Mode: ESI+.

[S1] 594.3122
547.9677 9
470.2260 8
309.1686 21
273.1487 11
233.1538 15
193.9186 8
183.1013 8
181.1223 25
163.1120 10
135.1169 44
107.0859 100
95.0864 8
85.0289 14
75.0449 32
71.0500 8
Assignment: Tentative composition C27H48NO13+. Estimated probability 0.76.
Candidates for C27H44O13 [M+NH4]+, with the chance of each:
- Atractyloside I, CC1=C(OC2OC(CO)C(O)C(O)C2O)C(=O)CC2(C)CCC(C(C)(C)OC3OC(CO)C(O)C(O)C3O)CC12, p=0.08
- CCC1CCCC(OC2OC(CO)C(O)C3OC(C(=O)O)CCC4CC4OC23)C1OC1OC(C)C(O)C(O)C1O, p=0.05
- CCC1CCCC(OC2OC(CO)C(O)C3OC(C(=O)O)CCC4(CC4)OC23)C1OC1OC(C)C(O)C(O)C1O, p=0.05
- something else, p=0.82
Peak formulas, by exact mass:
- 71.0500 C4H7O+
- 75.0449 C3H7O2+
- 85.0289 C4H5O2+
- 95.0864 C7H11+
- 107.0859 C8H11+
- 135.1169 C10H15+
- 163.1120 C11H15O+
- 181.1223 C11H17O2+
- 183.1013 C10H15O3+
- 233.1538 C15H21O2+
- 273.1487 C17H21O3+

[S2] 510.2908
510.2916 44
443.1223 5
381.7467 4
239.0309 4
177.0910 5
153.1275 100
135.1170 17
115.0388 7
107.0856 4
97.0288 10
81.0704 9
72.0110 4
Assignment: Tentative formulas, best first: C23H44NO11+ (77% of fragment height). If C23H44NO11+: main product ions: 177.0910 C11H13O2+, 153.1275 C10H17O+, 135.1170 C10H15+, 115.0388 C5H7O3+, 107.0856 C8H11+, 97.0288 C5H5O2+, 81.0704 C6H9+. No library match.

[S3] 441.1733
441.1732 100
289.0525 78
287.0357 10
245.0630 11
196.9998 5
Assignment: Ion C19H30NaO10+, likely [M+Na]+ of C19H30O10; structure open.

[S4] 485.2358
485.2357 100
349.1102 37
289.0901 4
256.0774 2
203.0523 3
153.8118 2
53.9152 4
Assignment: [M+Na]+ of C22H38O10; a weak lead is CC1=CCC(C(C)(C)OC2OC(COC3OC(C)C(O)C(O)C3O)C(O)C(O)C2O)CC1 or something close to it.

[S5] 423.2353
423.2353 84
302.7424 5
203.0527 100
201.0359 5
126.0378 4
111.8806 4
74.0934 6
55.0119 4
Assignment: Tentative composition C21H36NaO7+. Estimated probability 0.69.
Peak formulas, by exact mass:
- 203.0527 C6H12NaO6+
- 423.2353 C21H36NaO7+ precursor

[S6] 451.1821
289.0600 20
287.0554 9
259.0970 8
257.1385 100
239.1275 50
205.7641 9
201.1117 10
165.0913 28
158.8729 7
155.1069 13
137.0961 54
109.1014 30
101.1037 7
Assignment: Tentative composition C19H31O12+. Another ion of the same compound would help confirm this. Estimated probability 0.69.
Peak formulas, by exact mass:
- 109.1014 C8H13+
- 137.0961 C9H13O+
- 155.1069 C9H15O2+
- 165.0913 C10H13O2+
- 201.1117 C10H17O4+
- 239.1275 C13H19O4+
- 257.1385 C13H21O5+

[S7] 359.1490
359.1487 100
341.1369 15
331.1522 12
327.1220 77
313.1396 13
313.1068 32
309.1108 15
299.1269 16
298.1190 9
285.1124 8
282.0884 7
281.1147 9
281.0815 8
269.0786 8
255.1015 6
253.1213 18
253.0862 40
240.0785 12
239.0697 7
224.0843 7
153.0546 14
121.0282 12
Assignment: Ion C20H23O6+, likely [M+H]+ of C20H22O6; structure open.

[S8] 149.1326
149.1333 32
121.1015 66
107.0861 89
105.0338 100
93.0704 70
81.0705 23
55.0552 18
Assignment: Ion formula C11H17+; adduct and structure open. Estimated probability 1.00.
Peak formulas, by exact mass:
- 55.0552 C4H7+ loss of C7H10
- 81.0705 C6H9+ loss of C5H8
- 93.0704 C7H9+ loss of C4H8
- 107.0861 C8H11+ loss of C3H6
- 121.1015 C9H13+ loss of C2H4
- 149.1333 C11H17+ precursor

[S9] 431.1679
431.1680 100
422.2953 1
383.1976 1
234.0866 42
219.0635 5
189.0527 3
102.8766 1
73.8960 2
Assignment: [M+Na]+ of C21H28O8; best candidate, uncertain: COc1cc(C(O)C(CO)Oc2c(OC)cc(CCCO)cc2OC)ccc1O. Estimated probability 0.64.
Candidates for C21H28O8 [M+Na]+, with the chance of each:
- COc1cc(C(O)C(CO)Oc2c(OC)cc(CCCO)cc2OC)ccc1O, p=0.64
- COc1cc(C(O)CCO)cc(Oc2c(OC)cc(CCCO)cc2OC)c1O, p=0.03
- something else, p=0.33
Peak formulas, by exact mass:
- 189.0527 C9H10NaO3+
- 219.0635 C10H12NaO4+
- 234.0866 C11H15NaO4+•
- 431.1680 C21H28NaO8+ precursor

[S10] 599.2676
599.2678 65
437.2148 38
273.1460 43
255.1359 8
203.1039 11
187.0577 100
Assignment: Tentative composition C27H44NaO13+. Estimated probability 0.72.
Peak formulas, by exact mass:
- 187.0577 C6H12NaO5+
- 203.1039 C11H16NaO2+
- 255.1359 C15H20NaO2+
- 273.1460 C15H22NaO3+
- 437.2148 C21H34NaO8+
- 599.2678 C27H44NaO13+ precursor

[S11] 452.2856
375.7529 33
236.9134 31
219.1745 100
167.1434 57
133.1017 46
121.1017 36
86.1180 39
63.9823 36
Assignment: Ion C21H42NO9+, likely [M+NH4]+ of C21H38O9; structure open. A better scan would help confirm this. Estimated probability 0.93.
Peak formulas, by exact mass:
- 121.1017 C9H13+
- 133.1017 C10H13+
- 167.1434 C11H19O+
- 219.1745 C15H23O+

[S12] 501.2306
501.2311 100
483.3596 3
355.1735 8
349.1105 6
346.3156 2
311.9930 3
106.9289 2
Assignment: Tentative composition C22H38NaO11+. Estimated probability 0.66.
Peak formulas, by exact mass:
- 349.1105 C12H22NaO10+
- 355.1735 C16H28NaO7+
- 501.2311 C22H38NaO11+ precursor

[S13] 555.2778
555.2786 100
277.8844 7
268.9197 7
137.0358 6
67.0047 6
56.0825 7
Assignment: Ion formula C26H44NaO11+; adduct and structure open. Another ion of the same compound would help confirm this.

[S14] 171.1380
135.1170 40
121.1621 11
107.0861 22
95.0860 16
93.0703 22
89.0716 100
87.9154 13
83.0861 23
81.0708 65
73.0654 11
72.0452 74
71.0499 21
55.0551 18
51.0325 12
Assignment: Ion C10H19O2+, likely [M+H]+ of C10H18O2; structure open. Estimated probability 0.84.
Candidates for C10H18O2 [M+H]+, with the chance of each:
- Linalool oxide pyranoid, trans-(-)-, C=CC1(C)CCC(O)C(C)(C)O1, p=0.14
- 2-exo-hydroxy-1,8-cineole, CC1(C)OC2(C)CCC1CC2O, p=0.07
- something else, p=0.79
Peak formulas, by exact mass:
- 55.0551 C4H7+
- 71.0499 C4H7O+
- 73.0654 C4H9O+ loss of C6H10O
- 81.0708 C6H9+ loss of C4H10O2
- 83.0861 C6H11+ loss of C4H8O2
- 93.0703 C7H9+ loss of C3H10O2
- 95.0860 C7H11+ loss of C3H8O2
- 107.0861 C8H11+ loss of C2H8O2
- 135.1170 C10H15+ loss of 2 H2O

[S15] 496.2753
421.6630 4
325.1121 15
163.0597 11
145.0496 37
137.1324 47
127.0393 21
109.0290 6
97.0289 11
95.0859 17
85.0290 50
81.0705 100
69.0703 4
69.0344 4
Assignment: [M+NH4]+ of C22H38O11; a weak lead is Jasminoside N, CC(C)=CCCC(C)=CCOC1OC(COC2OC(CO)C(O)C(O)C2O)C(O)C(O)C1O or something close to it. Class: Prenol lipids. Estimated probability 0.51.
Candidates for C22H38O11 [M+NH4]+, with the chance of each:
- Jasminoside N, CC(C)=CCCC(C)=CCOC1OC(COC2OC(CO)C(O)C(O)C2O)C(O)C(O)C1O, p=0.12
- C=CC(C)(CCC=C(C)C)OC1OC(CO)C(OC2OC(CO)C(O)C(O)C2O)C(O)C1O, p=0.09
- CC(C)=CCCC(C)=CCOC1OC(CO)C(OC2OC(CO)C(O)C(O)C2O)C(O)C1O, p=0.06
- C=CC(C)(CCC=C(C)C)OC1OC(COC2OC(CO)C(O)C(O)C2O)C(O)C(O)C1O (in silico), p=0.03
- something else, p=0.70
Peak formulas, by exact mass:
- 81.0705 C6H9+
- 85.0290 C4H5O2+
- 95.0859 C7H11+
- 97.0289 C5H5O2+
- 109.0290 C6H5O2+
- 127.0393 C6H7O3+
- 137.1324 C10H17+
- 145.0496 C6H9O4+
- 163.0597 C6H11O5+

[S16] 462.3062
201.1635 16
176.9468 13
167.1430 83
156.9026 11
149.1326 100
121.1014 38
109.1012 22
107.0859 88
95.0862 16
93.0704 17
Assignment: Ion C23H44NO8+, likely [M+NH4]+ of C23H40O8; structure open. Estimated probability 0.82.
Peak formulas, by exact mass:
- 93.0704 C7H9+
- 95.0862 C7H11+
- 107.0859 C8H11+
- 109.1012 C8H13+
- 121.1014 C9H13+
- 149.1326 C11H17+
- 167.1430 C11H19O+
- 201.1635 C15H21+

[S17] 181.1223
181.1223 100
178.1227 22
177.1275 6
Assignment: Ion formula C11H17O2+; adduct and structure open. A better scan would help confirm this.

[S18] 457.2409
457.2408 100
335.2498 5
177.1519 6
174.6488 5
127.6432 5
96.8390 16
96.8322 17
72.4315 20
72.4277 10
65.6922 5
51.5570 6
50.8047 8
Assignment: Ion formula C21H38NaO9+; adduct and structure open. A better scan would help confirm this.

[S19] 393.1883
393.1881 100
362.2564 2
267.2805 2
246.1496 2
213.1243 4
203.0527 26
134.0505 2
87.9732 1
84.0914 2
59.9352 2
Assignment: Tentative composition C19H30NaO7+. Estimated probability 0.72.
Peak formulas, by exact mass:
- 203.0527 C6H12NaO6+
- 393.1881 C19H30NaO7+ precursor

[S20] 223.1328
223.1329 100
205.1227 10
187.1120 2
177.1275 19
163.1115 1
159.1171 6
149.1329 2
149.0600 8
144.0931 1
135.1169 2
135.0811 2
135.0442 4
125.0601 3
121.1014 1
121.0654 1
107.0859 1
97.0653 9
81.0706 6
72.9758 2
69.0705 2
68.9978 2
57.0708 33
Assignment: Ion C13H19O3+, likely [M+H]+ of C13H18O3; structure open. Estimated probability 0.85.
Peak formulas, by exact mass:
- 57.0708 C4H9+
- 68.9978 C3HO2+
- 69.0705 C5H9+
- 81.0706 C6H9+
- 97.0653 C6H9O+
- 125.0601 C7H9O2+ loss of C6H10O
- 135.0442 C8H7O2+ loss of C5H12O
- 135.0811 C9H11O+ loss of C4H8O2
- 135.1169 C10H15+ loss of C3H4O3
- 149.0600 C9H9O2+ loss of C4H10O
- 149.1329 C11H17+ loss of C2H2O3
- 159.1171 C12H15+ loss of CH2O2 + H2O
- 163.1115 C11H15O+ loss of C2H4O2
- 177.1275 C12H17O+ loss of CH2O2
- 187.1120 C13H15O+ loss of 2 H2O
- 205.1227 C13H17O2+ loss of H2O
- 223.1329 C13H19O3+ precursor

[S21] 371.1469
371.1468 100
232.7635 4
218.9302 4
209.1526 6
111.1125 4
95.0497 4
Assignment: Ion formula C16H28KO7+; adduct and structure open. Another ion of the same compound would help confirm this.

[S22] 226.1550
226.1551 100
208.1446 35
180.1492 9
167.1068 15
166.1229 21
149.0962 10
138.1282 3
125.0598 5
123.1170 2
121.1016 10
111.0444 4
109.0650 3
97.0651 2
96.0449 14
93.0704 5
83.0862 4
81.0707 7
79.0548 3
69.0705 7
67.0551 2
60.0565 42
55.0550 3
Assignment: Ion C11H20N3O2+, likely [M+H]+ of C11H19N3O2; structure open. Estimated probability 0.83.
Candidates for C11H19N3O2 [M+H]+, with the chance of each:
- CC(C)=CCCC(C(=O)O)C1CNC(N)=N1, p=0.17
- CC(C)=CCCC(=CCN=C(N)N)C(=O)O (in silico), p=0.09
- CC1CCCC(C2CNC(N)=N2)C(=O)OC1, p=0.04
- something else, p=0.70
Peak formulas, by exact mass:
- 55.0550 C4H7+
- 67.0551 C5H7+
- 69.0705 C5H9+
- 79.0548 C6H7+
- 81.0707 C6H9+
- 83.0862 C6H11+
- 93.0704 C7H9+
- 96.0449 C5H6NO+
- 97.0651 C6H9O+
- 109.0650 C7H9O+
- 111.0444 C6H7O2+
- 121.1016 C9H13+
- 123.1170 C9H15+
- 125.0598 C7H9O2+
- 138.1282 C9H16N+ loss of C2H4N2O2
- 149.0962 C10H13O+ loss of CH7N3O
- 166.1229 C10H16NO+ loss of CH4N2O
- 167.1068 C10H15O2+ loss of CH5N3
- 180.1492 C10H18N3+ loss of CH2O2
- 208.1446 C11H18N3O+ loss of H2O
- 226.1551 C11H20N3O2+ precursor
